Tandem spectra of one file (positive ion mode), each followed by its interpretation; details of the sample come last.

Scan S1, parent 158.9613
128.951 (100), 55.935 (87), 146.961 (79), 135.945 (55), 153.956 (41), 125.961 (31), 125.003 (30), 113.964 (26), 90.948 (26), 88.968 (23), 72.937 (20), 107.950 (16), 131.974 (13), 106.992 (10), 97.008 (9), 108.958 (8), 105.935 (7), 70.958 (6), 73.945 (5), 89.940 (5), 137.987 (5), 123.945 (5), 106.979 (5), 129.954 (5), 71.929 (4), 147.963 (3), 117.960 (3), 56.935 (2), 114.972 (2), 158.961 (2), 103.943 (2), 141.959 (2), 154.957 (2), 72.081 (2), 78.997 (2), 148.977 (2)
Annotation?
Reads as inorganic or metal-containing ion. It comes off at 1.8 min.

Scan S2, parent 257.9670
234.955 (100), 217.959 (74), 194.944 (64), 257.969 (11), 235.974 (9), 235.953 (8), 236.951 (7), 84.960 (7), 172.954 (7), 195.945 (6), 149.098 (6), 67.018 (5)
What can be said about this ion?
Reads as inorganic or metal-containing ion. It comes off at 1.9 min.

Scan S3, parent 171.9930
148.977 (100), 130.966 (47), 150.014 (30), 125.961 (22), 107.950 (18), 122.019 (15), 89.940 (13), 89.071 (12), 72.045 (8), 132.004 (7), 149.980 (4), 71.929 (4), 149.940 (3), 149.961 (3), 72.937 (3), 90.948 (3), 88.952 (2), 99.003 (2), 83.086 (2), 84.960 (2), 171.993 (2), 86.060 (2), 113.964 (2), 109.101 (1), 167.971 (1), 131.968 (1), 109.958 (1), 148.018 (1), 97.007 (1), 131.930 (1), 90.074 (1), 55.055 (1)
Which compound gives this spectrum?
Reads as inorganic or metal-containing ion. It comes off at 1.7 min.

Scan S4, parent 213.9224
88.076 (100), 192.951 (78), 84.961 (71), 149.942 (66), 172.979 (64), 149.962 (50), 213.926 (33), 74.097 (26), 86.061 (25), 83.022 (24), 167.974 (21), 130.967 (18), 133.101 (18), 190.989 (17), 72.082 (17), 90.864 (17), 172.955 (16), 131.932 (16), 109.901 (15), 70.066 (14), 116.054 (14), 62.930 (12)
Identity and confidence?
Reads as inorganic or metal-containing ion. A better scan would help confirm this. It comes off at 1.7 min.

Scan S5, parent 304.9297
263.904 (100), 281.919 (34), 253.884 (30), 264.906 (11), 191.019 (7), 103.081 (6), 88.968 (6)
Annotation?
Reads as inorganic or metal-containing ion. It comes off at 1.9 min.

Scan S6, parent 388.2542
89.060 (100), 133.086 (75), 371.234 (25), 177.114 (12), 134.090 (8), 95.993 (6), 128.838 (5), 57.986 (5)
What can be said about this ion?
Likely Octaethylene glycol, OCCOCCOCCOCCOCCOCCOCCOCCO (C16H34O9, [M+NH4]+). It comes off at 1.9 min.
Chance of each structure for C16H34O9 [M+NH4]+: Octaethylene glycol, OCCOCCOCCOCCOCCOCCOCCOCCO 89%; other 11%
Peak formulas, by exact mass: m/z 89.060 C4H9O2+ (piece *CCOCCO); m/z 133.086 C6H13O3+ (piece *CCOCCOCCO)

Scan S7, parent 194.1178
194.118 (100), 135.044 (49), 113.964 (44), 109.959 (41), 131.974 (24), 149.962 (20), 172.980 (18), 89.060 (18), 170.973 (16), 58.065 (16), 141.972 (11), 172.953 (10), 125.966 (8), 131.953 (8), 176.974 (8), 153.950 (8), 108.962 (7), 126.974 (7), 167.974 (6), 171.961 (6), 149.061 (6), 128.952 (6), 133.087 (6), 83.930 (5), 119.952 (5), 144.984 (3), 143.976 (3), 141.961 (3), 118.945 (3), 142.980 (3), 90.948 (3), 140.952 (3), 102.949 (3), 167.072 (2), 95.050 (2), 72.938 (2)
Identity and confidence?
Best ion formula, uncertain: C11H16NO2+. It comes off at 1.8 min.

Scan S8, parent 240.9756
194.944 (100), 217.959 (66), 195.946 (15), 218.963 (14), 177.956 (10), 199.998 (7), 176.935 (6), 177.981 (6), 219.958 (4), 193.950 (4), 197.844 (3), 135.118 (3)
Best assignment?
Reads as inorganic or metal-containing ion. It comes off at 1.8 min.

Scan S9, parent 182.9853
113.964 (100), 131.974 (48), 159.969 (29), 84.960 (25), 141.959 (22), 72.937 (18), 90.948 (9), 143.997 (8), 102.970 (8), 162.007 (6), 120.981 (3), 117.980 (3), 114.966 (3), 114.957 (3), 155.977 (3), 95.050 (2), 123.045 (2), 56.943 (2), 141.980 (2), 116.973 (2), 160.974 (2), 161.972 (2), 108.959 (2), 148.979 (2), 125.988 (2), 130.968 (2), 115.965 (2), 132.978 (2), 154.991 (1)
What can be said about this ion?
Reads as inorganic or metal-containing ion. It comes off at 1.8 min.

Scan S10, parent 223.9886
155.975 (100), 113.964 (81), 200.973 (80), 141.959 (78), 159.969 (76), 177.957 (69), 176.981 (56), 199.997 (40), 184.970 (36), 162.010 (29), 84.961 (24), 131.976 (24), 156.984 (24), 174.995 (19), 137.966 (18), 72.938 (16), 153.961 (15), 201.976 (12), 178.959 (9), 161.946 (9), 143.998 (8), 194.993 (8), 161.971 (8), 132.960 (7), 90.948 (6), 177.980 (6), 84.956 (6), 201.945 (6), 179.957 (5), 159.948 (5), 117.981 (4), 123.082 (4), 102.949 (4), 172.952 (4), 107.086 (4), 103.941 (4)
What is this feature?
Reads as inorganic or metal-containing ion. It comes off at 1.8 min.

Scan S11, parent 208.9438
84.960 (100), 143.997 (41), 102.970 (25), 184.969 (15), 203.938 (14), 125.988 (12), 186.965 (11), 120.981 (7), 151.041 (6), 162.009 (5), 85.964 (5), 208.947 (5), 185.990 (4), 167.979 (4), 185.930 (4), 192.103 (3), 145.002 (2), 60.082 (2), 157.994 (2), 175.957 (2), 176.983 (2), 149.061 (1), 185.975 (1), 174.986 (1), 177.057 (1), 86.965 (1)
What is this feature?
Reads as inorganic or metal-containing ion. It comes off at 2.0 min.

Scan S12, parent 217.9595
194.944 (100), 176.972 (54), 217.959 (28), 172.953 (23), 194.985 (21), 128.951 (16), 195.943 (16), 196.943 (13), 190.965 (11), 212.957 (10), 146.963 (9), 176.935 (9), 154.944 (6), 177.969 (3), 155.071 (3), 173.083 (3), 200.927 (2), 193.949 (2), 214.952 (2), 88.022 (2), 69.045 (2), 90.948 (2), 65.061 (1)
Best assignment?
Reads as inorganic or metal-containing ion. It comes off at 2.0 min.

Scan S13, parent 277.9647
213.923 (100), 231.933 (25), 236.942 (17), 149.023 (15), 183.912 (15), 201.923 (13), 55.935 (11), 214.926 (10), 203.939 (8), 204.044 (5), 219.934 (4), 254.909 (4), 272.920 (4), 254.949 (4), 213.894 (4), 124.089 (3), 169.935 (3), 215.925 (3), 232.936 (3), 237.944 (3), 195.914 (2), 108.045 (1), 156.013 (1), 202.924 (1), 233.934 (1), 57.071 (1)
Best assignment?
Reads as inorganic or metal-containing ion. It comes off at 1.9 min.

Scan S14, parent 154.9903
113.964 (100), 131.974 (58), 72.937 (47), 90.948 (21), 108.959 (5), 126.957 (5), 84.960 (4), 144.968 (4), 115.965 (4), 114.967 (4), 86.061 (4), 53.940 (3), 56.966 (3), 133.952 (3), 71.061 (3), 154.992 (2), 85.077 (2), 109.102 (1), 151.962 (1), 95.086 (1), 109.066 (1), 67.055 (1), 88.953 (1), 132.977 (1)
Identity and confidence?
Reads as inorganic or metal-containing ion. It comes off at 1.9 min.

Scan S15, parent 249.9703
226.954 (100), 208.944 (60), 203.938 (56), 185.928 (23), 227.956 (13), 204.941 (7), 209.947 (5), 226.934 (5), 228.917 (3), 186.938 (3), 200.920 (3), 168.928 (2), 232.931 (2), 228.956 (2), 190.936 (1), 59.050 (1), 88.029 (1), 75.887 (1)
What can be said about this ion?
Reads as inorganic or metal-containing ion. It comes off at 1.8 min.

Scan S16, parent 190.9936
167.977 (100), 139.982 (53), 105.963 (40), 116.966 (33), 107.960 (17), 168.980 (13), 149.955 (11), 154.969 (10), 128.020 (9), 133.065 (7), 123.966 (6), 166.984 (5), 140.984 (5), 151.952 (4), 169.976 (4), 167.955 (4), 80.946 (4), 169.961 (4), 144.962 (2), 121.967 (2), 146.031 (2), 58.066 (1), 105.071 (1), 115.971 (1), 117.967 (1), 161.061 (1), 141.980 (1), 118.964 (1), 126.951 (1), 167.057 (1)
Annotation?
Reads as inorganic or metal-containing ion. It comes off at 2.0 min.

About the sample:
Mass spectrometer: Q Exactive
Preparation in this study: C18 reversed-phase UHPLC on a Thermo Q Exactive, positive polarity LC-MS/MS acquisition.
Run type: pooled QC
Method: C18 RP-UHPLC, positive mode, Q Exactive
Dataset: ONR HumanStudy
